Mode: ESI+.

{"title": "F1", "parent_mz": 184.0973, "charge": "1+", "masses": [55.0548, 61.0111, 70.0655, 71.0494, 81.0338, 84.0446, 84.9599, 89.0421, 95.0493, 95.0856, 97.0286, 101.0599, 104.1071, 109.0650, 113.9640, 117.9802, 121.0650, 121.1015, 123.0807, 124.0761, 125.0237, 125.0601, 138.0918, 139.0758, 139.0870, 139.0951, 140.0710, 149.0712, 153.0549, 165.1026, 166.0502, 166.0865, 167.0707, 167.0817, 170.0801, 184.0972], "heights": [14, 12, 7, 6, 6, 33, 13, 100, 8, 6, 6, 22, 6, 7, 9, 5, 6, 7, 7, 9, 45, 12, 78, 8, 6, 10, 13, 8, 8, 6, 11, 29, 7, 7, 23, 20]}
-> Ion formula C9H14NO3+; adduct and structure open. Eluted at 0.7 min.
Peaks: m/z 184.0972 C9H14NO3+ (precursor) | m/z 167.0707 C9H11O3+ (loss of NH3) | m/z 166.0865 C9H12NO2+ (loss of H2O) | m/z 153.0549 C8H9O3+ (loss of CH5N) | m/z 140.0710 C7H10NO2+ (loss of C2H4O) | m/z 139.0758 C8H11O2+ (loss of CH3NO) | m/z 138.0918 C8H12NO+ (loss of CH2O2) | m/z 125.0601 C7H9O2+ (loss of C2H5NO) | m/z 125.0237 C6H5O3+ (loss of C3H9N) | m/z 124.0761 C7H10NO+ (loss of C2H4O2) | m/z 123.0807 C8H11O+ (loss of CH3NO2) | m/z 121.0650 C8H9O+ (loss of CH5NO2) | m/z 109.0650 C7H9O+ (loss of C2H5NO2) | m/z 101.0599 C5H9O2+ (loss of C4H5NO) | m/z 97.0286 C5H5O2+ (loss of C4H9NO) | m/z 95.0856 C7H11+ (loss of C2H3NO3) | m/z 95.0493 C6H7O+ (loss of C3H7NO2) | m/z 84.0446 C4H6NO+ (loss of C5H8O2) | m/z 81.0338 C5H5O+ (loss of C4H9NO2) | m/z 71.0494 C4H7O+ (loss of C5H7NO2) | m/z 70.0655 C4H8N+ (loss of C5H6O3) | m/z 55.0548 C4H7+ (loss of C5H7NO3)

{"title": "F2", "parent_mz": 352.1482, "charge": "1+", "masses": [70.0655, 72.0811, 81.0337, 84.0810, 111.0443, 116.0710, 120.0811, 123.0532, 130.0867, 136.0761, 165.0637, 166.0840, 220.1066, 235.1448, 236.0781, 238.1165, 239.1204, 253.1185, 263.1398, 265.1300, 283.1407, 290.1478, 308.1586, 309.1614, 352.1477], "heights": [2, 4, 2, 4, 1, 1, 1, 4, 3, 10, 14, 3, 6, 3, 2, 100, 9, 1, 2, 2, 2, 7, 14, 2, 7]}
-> C14H23N3NaO6+; most likely C14H23N3O6 as [M+Na]+. No structure assigned. Eluted at 0.7 min.
Peaks: m/z 352.1477 C14H23N3NaO6+ (precursor) | m/z 308.1586 C13H23N3NaO4+ (loss of CO2) | m/z 290.1478 C13H21N3NaO3+ (loss of CH2O3) | m/z 238.1165 C9H17N3NaO3+ (loss of C5H6O3) | m/z 220.1066 C9H15N3NaO2+ (loss of C5H8O4) | m/z 165.0637 C6H10N2NaO2+ (loss of C8H13NO4) | m/z 136.0761 C8H10NO+ | m/z 84.0810 C5H10N+ | m/z 72.0811 C4H10N+

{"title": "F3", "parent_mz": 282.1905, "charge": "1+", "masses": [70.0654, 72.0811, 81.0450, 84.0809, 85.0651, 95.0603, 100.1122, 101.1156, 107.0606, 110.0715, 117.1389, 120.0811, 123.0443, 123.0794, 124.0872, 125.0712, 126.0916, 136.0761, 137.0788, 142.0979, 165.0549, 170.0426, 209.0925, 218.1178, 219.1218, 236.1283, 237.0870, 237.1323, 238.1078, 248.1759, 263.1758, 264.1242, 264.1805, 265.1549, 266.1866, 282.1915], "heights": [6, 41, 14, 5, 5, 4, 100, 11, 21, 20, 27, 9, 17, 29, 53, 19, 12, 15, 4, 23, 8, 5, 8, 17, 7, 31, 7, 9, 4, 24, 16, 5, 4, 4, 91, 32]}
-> Low-mass fragments fit 142.0979 C6H12N3O+, 136.0761 C8H10NO+, 126.0916 C7H12NO+, 120.0811 C8H10N+, 117.1389 C6H17N2+, 100.1122 C6H14N+, 84.0809 C5H10N+, 81.0450 C4H5N2+, 72.0811 C4H10N+, 70.0654 C4H8N+. Commonly read as 136.0761 (tyrosine immonium), though other structures fit. Eluted at 0.7 min.

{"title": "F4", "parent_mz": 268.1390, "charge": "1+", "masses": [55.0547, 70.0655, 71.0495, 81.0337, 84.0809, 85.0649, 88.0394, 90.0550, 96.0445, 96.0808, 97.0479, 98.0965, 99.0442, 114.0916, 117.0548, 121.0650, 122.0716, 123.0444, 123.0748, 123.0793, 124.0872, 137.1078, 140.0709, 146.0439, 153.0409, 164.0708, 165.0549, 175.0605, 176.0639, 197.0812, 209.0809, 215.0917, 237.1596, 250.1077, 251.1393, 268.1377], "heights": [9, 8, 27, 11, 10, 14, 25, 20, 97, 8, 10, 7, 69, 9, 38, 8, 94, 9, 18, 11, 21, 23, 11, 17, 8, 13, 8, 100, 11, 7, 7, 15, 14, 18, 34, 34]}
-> Low-mass fragments fit 137.1078 C8H13N2+, 124.0872 C6H10N3+, 122.0716 C6H8N3+, 117.0548 C5H9O3+, 114.0916 C6H12NO+, 98.0965 C6H12N+, 90.0550 C3H8NO2+, 88.0394 C3H6NO2+, 85.0649 C5H9O+, 84.0809 C5H10N+, 71.0495 C4H7O+, 70.0655 C4H8N+, 55.0547 C4H7+. Eluted at 0.7 min.

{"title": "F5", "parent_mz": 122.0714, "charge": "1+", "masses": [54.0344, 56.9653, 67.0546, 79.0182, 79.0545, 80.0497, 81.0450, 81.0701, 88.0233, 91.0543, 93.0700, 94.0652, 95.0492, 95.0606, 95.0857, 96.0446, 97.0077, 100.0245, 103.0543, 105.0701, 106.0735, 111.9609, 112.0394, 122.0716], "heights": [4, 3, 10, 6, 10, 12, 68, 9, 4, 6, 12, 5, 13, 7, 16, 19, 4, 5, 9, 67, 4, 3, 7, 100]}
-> Ion formula C6H8N3+; adduct and structure open. Eluted at 0.8 min.

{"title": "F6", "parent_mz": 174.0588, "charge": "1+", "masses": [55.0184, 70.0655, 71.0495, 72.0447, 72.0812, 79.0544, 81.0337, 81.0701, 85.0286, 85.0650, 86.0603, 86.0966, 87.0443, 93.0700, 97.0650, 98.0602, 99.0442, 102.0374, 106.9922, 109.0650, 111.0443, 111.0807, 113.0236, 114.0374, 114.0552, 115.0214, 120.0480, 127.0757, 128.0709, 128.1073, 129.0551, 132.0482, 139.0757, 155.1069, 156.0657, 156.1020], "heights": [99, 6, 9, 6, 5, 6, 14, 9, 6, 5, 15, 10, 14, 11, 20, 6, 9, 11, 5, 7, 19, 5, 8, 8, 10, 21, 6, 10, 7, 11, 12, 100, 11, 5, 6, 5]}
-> Tentative composition C7H12NO2S+. Eluted at 0.9 min.
Peaks: m/z 132.0482 C5H10NOS+ (loss of C2H2O) | m/z 128.0709 C6H10NO2+ (loss of CH2S) | m/z 127.0757 C7H11O2+ (loss of HNS) | m/z 120.0480 C4H10NOS+ (loss of C3H2O) | m/z 115.0214 C5H7OS+ (loss of C2H5NO) | m/z 114.0552 C5H8NO2+ (loss of C2H4S) | m/z 114.0374 C5H8NS+ (loss of C2H4O2) | m/z 111.0807 C7H11O+ (loss of HNOS) | m/z 111.0443 C6H7O2+ (loss of CH5NS) | m/z 109.0650 C7H9O+ (loss of H3NOS) | m/z 102.0374 C4H8NS+ (loss of C3H4O2) | m/z 99.0442 C5H7O2+ (loss of C2H5NS) | m/z 98.0602 C5H8NO+ (loss of C2H4OS) | m/z 97.0650 C6H9O+ (loss of CH3NOS) | m/z 93.0700 C7H9+ (loss of H3NO2S) | m/z 87.0443 C4H7O2+ (loss of C3H5NS) | m/z 86.0966 C5H12N+ (loss of C2O2S) | m/z 86.0603 C4H8NO+ (loss of C3H4OS) | m/z 85.0650 C5H9O+ (loss of C2H3NOS) | m/z 85.0286 C4H5O2+ (loss of C3H7NS) | m/z 81.0701 C6H9+ (loss of CH3NO2S) | m/z 81.0337 C5H5O+ (loss of C2H7NOS) | m/z 79.0544 C6H7+ (loss of CH5NO2S) | m/z 72.0812 C4H10N+ (loss of C3H2O2S) | m/z 72.0447 C3H6NO+ (loss of C4H6OS) | m/z 71.0495 C4H7O+ (loss of C3H5NOS) | m/z 70.0655 C4H8N+ (loss of C3H4O2S) | m/z 55.0184 C3H3O+ (loss of C4H9NOS)
Possible structures (probability): 3-(2-acetamidoethylsulfanyl)propanoic acid, CC(=O)NCCSCCC(=O)O as [M+H-H2O]+, p=0.28 | S-(2-acetamidoethyl) prop-2-enethioate, C=CC(=O)SCCNC(C)=O as [M+H]+, p=0.10 | CC(=O)NCCSC(=O)C(C)O as [M+H-H2O]+ (in silico), p=0.03 | other, p=0.59

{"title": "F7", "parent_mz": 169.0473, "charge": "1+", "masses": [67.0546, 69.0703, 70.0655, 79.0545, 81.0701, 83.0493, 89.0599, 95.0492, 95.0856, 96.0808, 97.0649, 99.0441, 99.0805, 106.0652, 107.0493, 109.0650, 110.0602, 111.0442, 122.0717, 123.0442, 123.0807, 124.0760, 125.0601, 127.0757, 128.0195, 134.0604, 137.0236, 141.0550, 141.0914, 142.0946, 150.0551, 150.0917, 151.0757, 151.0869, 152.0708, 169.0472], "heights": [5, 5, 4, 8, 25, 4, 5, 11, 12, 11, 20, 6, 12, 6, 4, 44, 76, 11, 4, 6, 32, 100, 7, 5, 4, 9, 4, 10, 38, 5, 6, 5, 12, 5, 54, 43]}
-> C6H10NaO4+; most likely C6H10O4 as [M+Na]+. No structure assigned. Much of the strong signal is not assigned to this ion. Eluted at 0.9 min.

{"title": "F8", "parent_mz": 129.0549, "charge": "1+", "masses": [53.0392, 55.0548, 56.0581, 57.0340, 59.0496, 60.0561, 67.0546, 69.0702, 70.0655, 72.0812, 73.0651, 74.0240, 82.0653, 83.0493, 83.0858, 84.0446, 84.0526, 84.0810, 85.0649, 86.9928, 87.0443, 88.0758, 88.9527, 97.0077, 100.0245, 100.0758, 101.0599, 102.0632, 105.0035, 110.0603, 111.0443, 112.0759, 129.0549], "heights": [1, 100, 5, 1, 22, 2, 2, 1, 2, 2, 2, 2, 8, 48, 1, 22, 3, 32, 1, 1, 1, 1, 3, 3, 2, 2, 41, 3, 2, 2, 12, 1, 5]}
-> Precursor loses H2O to 111.0443, CO to 101.0599, CH2O2 to 83.0493, C2H2O3 to 55.0548. Low-mass fragments fit 111.0443 C6H7O2+, 101.0599 C5H9O2+, 84.0446 C4H6NO+, 83.0493 C5H7O+, 59.0496 C3H7O+, 55.0548 C4H7+. Commonly read as 84.0446 (glutamate or glutamine fragment), though other structures fit. Eluted at 0.9 min.

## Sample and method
Organism: Homo sapiens
Mass spectrometer: Q Exactive
Study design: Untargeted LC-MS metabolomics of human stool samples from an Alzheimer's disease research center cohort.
Material: stool
Title: U19 Stanford ADRC Samples
